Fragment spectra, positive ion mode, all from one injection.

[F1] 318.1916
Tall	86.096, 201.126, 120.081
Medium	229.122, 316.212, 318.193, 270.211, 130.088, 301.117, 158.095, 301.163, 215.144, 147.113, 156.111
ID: Ion formula probably C15H28NO6+. The call may need more than this one scan. Retention 185 s.

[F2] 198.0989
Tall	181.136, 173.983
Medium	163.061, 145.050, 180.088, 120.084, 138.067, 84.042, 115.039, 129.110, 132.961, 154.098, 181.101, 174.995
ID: Losses from the precursor: H2O to 180.088, H2O + NH3 to 163.061. Retention 53 s.

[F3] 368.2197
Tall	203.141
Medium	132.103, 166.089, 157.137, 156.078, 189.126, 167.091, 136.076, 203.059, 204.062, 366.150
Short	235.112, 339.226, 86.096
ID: By mass alone: 86.096 C5H12N+. Retention 75 s.

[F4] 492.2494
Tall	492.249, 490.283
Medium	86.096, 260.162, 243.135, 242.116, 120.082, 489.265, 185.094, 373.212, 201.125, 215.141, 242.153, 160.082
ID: Ion formula probably C23H34N5O7+. The call may need more than this one scan. Retention 137 s.

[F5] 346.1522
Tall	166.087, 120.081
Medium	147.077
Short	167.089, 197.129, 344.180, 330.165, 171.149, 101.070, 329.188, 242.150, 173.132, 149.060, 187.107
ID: Ion formula probably C15H24NO8+. This ion alone may not settle the call. Retention 59 s.

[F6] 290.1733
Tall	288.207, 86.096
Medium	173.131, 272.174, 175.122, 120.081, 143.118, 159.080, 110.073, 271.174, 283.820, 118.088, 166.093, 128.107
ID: Ion formula probably C12H24N3O5+. A better scan would help confirm this. Retention 52 s.

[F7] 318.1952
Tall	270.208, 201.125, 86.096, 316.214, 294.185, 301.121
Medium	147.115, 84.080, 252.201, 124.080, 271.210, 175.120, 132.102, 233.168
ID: Ion formula probably C15H28NO6+. The call may need more than this one scan. Much of the strong signal is not assigned to this ion. Retention 186 s.

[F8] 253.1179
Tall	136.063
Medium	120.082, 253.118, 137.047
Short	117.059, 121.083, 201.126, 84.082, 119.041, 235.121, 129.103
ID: Ion formula probably C12H17N2O4+. A better scan would help confirm this. Retention 69 s.

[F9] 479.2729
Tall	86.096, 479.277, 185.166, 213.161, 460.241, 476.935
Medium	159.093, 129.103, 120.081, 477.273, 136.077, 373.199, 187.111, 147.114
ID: By mass alone: 86.096 C5H12N+. Possible markers: 86.096 (leucine or isoleucine immonium). Retention 183 s.

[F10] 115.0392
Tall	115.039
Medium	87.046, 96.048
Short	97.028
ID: C5H7O3+; most likely C5H6O3 as [M+H]+. No structure assigned. Retention 54 s.
Ranked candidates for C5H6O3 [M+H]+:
CC1=C(O)C(=O)CO1, p=0.16
glutaric anhydride, O=C1CCCC(=O)O1, p=0.05
Methylsuccinic anhydride, CC1CC(=O)OC1=O, p=0.04
something else, p=0.75

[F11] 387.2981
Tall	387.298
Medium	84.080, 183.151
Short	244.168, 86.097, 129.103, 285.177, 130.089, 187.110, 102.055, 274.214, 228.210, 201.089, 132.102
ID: By mass alone: 130.089 C6H12NO2+, 102.055 C4H8NO2+, 86.097 C5H12N+, 84.080 C5H10N+. Possible markers: 86.097 (leucine or isoleucine immonium), 84.080 (lysine or pipecolate immonium). Retention 114 s.

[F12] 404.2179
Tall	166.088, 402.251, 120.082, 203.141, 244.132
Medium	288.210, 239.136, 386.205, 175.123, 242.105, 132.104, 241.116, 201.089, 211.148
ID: Losses from the precursor: H2O to 386.205. Retention 67 s.

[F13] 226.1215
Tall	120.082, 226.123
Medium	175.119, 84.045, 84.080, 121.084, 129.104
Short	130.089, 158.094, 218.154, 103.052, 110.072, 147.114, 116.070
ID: Ranked ion formulas (unconfirmed): C10H16N3O3+ 0.61; C8H21NO4P+ 0.23. If right, neutral C10H15N3O3, [M+H]+. By mass alone: 130.089 C6H12NO2+, 120.082 C8H10N+, 84.080 C5H10N+. Possible markers: 120.082 (phenylalanine immonium). Retention 96 s.

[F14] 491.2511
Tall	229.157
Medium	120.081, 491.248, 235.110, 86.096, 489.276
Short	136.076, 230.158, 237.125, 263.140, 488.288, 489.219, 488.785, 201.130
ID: C24H35N4O7+; most likely C24H34N4O7 as [M+H]+. No structure assigned. A better scan would help confirm this. Retention 197 s.
Ranked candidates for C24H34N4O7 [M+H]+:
CCC(C)C(NC(=O)C1CCCN1C(=O)C(Cc1ccccc1)NC(=O)C(N)CC(=O)O)C(=O)O (in silico), p=0.12
CC(C)CC(NC(=O)C1CCCN1C(=O)C(Cc1ccccc1)NC(=O)C(N)CC(=O)O)C(=O)O (in silico), p=0.05
something else, p=0.83

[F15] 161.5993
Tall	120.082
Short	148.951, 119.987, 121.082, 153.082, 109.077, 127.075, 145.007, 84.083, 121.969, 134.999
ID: No confident match or formula. Retention 56 s.

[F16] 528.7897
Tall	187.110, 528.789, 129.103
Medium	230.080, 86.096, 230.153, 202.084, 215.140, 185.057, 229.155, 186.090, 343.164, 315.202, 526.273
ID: By mass alone: 86.096 C5H12N+. Possible markers: 86.096 (leucine or isoleucine immonium). Retention 140 s.

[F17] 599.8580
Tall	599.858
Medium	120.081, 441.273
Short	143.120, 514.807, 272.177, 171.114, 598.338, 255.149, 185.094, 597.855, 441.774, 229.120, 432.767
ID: By mass alone: 143.120 C7H15N2O+. Retention 190 s.

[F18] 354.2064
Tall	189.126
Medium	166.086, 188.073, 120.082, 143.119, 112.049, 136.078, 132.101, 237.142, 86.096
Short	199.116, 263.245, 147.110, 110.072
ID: A weak lead: FA 11:1 amide of phenylalanine, C20H29NO3, [M+Na]+. Retention 75 s.

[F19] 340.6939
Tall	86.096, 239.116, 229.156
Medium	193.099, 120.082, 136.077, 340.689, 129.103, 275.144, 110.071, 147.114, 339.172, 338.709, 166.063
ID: By mass alone: 120.082 C8H10N+, 86.096 C5H12N+. Possible markers: 120.082 (phenylalanine immonium), 86.096 (leucine or isoleucine immonium). Retention 137 s.

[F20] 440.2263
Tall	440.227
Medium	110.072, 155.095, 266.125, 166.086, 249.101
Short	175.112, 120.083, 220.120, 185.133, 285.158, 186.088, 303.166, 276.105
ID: Ion formula probably C18H30N7O6+. A better scan would help confirm this. Retention 61 s.

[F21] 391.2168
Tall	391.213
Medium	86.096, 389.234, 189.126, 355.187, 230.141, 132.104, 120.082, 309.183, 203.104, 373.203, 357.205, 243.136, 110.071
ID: By mass alone: 132.104 C6H14NO2+, 86.096 C5H12N+. Possible markers: 86.096 (leucine or isoleucine immonium). Retention 118 s.

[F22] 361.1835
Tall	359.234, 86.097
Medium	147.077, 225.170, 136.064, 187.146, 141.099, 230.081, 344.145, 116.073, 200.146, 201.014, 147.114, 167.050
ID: By mass alone: 116.073 C5H10NO2+, 86.097 C5H12N+. Possible markers: 86.097 (leucine or isoleucine immonium). Retention 79 s.

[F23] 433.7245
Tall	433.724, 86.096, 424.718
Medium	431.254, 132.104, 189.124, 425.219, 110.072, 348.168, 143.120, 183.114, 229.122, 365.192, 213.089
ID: By mass alone: 86.096 C5H12N+. Possible markers: 86.096 (leucine or isoleucine immonium). Retention 132 s.

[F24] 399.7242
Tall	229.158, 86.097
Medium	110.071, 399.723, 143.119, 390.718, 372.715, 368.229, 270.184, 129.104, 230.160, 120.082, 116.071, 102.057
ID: Losses from the precursor: HCN to 372.715. By mass alone: 120.082 C8H10N+, 116.071 C5H10NO2+, 102.057 C4H8NO2+, 86.097 C5H12N+. Possible markers: 120.082 (phenylalanine immonium), 86.097 (leucine or isoleucine immonium). Retention 177 s.

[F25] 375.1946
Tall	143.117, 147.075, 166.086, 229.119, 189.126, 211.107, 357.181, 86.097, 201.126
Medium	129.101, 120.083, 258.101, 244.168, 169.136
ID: Ion formula probably C20H27N2O5+. Retention 64 s.

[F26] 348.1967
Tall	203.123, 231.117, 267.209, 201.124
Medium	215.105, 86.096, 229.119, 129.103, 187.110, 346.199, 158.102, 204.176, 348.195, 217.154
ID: Ranked ion formulas (unconfirmed): C15H30N3O4S+ 0.15. By mass alone: 86.096 C5H12N+. Possible markers: 86.096 (leucine or isoleucine immonium). Retention 142 s.

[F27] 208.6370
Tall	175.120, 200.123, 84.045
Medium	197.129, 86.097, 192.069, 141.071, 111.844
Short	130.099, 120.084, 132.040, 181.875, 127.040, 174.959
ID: Not annotated. Retention 53 s.

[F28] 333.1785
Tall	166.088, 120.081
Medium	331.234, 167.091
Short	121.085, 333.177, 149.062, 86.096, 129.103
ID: Ion formula probably C13H25N4O6+. The call may need more than this one scan. Retention 53 s.

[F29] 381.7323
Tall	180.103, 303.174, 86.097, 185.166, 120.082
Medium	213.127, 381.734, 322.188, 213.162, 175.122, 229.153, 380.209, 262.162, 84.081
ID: By mass alone: 86.097 C5H12N+, 84.081 C5H10N+. Possible markers: 86.097 (leucine or isoleucine immonium), 84.081 (lysine or pipecolate immonium). Retention 194 s.

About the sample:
Sample origin: Mus musculus
Mass spectrometer: maXis
Preparation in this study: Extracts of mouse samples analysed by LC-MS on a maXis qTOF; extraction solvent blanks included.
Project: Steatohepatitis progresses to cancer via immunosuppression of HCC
